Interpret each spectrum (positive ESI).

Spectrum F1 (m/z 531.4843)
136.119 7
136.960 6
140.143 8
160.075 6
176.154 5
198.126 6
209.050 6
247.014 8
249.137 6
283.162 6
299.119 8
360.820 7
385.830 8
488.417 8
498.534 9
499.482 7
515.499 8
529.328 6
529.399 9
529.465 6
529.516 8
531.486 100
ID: Ion formula probably C32H64N2NaO2+. Another ion of the same compound would help confirm this. It comes off at 9.7 min.

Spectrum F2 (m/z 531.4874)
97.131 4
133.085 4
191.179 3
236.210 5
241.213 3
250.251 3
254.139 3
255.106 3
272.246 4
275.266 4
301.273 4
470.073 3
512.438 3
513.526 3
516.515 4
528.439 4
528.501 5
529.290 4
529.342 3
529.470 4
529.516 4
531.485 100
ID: Ion formula probably C32H64N2NaO2+. Another ion of the same compound would help confirm this. It comes off at 9.7 min.

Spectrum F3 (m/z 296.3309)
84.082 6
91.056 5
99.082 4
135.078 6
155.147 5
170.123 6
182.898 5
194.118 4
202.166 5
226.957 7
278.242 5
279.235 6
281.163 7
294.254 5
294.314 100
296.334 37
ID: Ion formula probably C20H42N+. It comes off at 9.9 min.

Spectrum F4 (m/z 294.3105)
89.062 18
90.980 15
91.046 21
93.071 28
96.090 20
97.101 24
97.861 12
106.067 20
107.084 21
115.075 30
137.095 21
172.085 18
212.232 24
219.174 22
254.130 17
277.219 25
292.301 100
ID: Formula: undetermined. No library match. It comes off at 10.0 min.

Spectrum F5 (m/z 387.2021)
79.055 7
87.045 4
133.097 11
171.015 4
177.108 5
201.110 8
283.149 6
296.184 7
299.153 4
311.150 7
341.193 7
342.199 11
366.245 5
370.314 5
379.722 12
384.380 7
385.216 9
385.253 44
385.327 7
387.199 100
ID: Fragments with one fitting formula: 133.097 C5H13N2O2+, 87.045 C4H7O2+, 79.055 C6H7+. Formula: undetermined. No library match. It comes off at 10.2 min.

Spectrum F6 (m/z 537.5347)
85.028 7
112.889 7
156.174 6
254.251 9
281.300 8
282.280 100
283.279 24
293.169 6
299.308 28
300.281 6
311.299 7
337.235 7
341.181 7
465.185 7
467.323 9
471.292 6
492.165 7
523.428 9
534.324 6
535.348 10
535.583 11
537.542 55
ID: Fragments with one fitting formula: 156.174 C10H22N+, 85.028 C4H5O2+. Formula: undetermined. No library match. It comes off at 10.4 min.

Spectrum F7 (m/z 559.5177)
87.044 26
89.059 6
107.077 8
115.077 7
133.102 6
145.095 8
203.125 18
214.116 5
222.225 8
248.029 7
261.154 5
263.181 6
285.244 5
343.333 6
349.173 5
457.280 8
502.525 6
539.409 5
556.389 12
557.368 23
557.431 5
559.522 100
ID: Fragments with one fitting formula: 133.102 C10H13+, 89.059 C4H9O2+, 87.044 C4H7O2+. Commonly read as 89.059 (polyethylene glycol unit), though other structures fit. Formula: undetermined. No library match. It comes off at 10.4 min.

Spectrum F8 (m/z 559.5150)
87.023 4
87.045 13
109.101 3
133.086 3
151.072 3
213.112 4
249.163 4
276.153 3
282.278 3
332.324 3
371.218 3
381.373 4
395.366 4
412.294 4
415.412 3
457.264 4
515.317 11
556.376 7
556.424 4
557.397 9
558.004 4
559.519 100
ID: Ion formula probably C34H68N2NaO2+. Another ion of the same compound would help confirm this. It comes off at 10.4 min.

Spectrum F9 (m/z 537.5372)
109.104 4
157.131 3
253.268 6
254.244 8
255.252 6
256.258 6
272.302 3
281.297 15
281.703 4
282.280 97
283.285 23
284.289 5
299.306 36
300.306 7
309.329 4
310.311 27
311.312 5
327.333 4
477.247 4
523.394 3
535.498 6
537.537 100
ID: C34H69N2O2+; most likely C34H68N2O2 as [M+H]+. No structure assigned. This scan alone may not settle the call. Confidence 0.91. It comes off at 10.4 min.
Peak formulas, by exact mass: m/z 537.537 C34H69N2O2+ (precursor) | m/z 310.311 C20H40NO+ | m/z 299.306 C18H39N2O+ | m/z 282.280 C18H36NO+
Ranked candidates for C34H68N2O2 [M+H]+: N-[2-(hexadecanoylamino)ethyl]hexadecanamide, CCCCCCCCCCCCCCCC(=O)NCCNC(=O)CCCCCCCCCCCCCCC, p=0.45 | none of these, p=0.55

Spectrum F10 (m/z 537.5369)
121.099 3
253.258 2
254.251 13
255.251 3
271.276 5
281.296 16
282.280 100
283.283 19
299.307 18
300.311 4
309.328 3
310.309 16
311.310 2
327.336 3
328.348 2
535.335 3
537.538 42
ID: C34H69N2O2+; most likely C34H68N2O2 as [M+H]+. No structure assigned. This scan alone may not settle the call. Confidence 0.92. It comes off at 10.4 min.
Peak formulas, by exact mass: m/z 537.538 C34H69N2O2+ (precursor) | m/z 310.309 C20H40NO+ | m/z 282.280 C18H36NO+ | m/z 281.296 C18H37N2+
Ranked candidates for C34H68N2O2 [M+H]+: N-[2-(hexadecanoylamino)ethyl]hexadecanamide, CCCCCCCCCCCCCCCC(=O)NCCNC(=O)CCCCCCCCCCCCCCC, p=0.45 | none of these, p=0.55

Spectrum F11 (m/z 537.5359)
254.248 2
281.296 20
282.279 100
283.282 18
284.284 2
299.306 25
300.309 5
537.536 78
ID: Tentatively N-[2-(hexadecanoylamino)ethyl]hexadecanamide, CCCCCCCCCCCCCCCC(=O)NCCNC(=O)CCCCCCCCCCCCCCC or a related isomer (C34H68N2O2, [M+H]+). Confidence 0.68. It comes off at 10.5 min.
Peak formulas, by exact mass: m/z 537.536 C34H69N2O2+ (precursor) | m/z 299.306 C18H39N2O+ | m/z 282.279 C18H36NO+ | m/z 281.296 C18H37N2+
Ranked candidates for C34H68N2O2 [M+H]+: N-[2-(hexadecanoylamino)ethyl]hexadecanamide, CCCCCCCCCCCCCCCC(=O)NCCNC(=O)CCCCCCCCCCCCCCC, p=0.68 | none of these, p=0.32

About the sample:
Instrument: maXis
Study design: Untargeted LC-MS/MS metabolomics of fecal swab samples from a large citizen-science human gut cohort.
Run type: blank
Data set: AmericanGut3K dataset
